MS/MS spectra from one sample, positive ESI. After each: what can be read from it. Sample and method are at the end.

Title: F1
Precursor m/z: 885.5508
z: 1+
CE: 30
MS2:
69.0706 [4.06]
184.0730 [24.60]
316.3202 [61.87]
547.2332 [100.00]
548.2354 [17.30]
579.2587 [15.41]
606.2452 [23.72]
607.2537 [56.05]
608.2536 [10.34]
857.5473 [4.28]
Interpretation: [M+H]+ of C55H72N4O6; a weak lead is Pheophytin-b, C=Cc1c(C)c2cc3nc(c4c5[nH]c(cc6nc(cc1[nH]2)C(C=O)=C6CC)c(C)c5C(=O)C4C(=O)OC)C(CCC(=O)OCC=C(C)CCCC(C)CCCC(C)CCCC(C)C)C3C or something close to it. Likely class: Tetrapyrroles and derivatives. (p = 0.62). RT 13.1 min.
Candidates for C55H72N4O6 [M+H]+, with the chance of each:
  Pheophytin-b, C=Cc1c(C)c2cc3nc(c4c5[nH]c(cc6nc(cc1[nH]2)C(C=O)=C6CC)c(C)c5C(=O)C4C(=O)OC)C(CCC(=O)OCC=C(C)CCCC(C)CCCC(C)CCCC(C)C)C3C, p=62%
  something else, p=38%

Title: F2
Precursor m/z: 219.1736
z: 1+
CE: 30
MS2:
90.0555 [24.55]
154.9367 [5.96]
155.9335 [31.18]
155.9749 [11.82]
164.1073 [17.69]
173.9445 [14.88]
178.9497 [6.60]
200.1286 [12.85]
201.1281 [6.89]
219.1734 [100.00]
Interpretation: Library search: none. Formula: undetermined. RT 13.1 min.

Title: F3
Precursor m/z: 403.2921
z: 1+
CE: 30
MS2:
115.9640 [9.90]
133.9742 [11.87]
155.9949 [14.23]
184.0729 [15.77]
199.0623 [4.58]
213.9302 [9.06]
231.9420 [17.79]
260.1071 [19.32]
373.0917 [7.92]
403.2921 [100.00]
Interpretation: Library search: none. Formula: undetermined. RT 13.1 min.

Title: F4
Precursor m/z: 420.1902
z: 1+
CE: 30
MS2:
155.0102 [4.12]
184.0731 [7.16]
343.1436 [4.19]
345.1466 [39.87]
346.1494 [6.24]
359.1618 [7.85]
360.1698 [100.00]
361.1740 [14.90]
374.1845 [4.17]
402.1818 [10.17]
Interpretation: C24H26N3O4+; most likely C24H25N3O4 as [M+H]+. No structure assigned. This scan alone may not settle the call. (p = 0.84). RT 13.2 min.

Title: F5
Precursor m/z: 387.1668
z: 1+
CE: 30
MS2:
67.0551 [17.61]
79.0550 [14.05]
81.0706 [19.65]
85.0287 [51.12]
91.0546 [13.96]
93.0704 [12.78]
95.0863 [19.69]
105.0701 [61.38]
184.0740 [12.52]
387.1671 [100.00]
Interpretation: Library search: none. Ranked ion formulas (unconfirmed): C18H28ClN2O5+ (score 0.17, explains 55%); C17H28N2O6P+ (score 0.16, explains 60%). Fragments with one fitting formula: 105.0701 C8H9+, 93.0704 C7H9+, 91.0546 C7H7+, 85.0287 C4H5O2+. Often a marker: 91.0546 (benzyl or tropylium); isomers are possible. RT 13.2 min.

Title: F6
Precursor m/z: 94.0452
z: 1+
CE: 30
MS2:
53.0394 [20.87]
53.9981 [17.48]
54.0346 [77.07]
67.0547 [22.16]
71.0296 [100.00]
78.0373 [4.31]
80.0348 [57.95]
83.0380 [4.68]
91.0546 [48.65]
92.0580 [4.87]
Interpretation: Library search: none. Formula: undetermined. RT 13.2 min.

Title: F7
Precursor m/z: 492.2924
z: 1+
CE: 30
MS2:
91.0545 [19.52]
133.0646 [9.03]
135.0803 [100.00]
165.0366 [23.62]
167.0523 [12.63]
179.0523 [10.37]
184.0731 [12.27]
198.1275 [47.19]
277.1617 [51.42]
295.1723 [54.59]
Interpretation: Ion formula probably C31H42NO2S+. (p = 0.51). RT 13.3 min.

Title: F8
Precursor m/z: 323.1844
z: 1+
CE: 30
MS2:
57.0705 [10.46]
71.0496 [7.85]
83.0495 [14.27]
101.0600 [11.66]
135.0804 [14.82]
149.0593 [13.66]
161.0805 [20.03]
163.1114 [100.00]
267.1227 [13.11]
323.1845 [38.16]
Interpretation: Ion formula probably C18H27O5+. This ion alone may not settle the call. (p = 0.87). RT 13.3 min.

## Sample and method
Species: Mus musculus
MS platform: Thermo Q Exactive Orbitrap
Strain: C57BL/6
Time: day 21 after surgery
Treatment: unilateral ischemia-reperfusion (UIR)
Material: kidney
Method: positive mode
Sample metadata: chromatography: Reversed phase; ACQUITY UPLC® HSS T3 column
Data set: The metabolomic resetting effect of FG4592 in AKI to CKD transition-day 21
Accession: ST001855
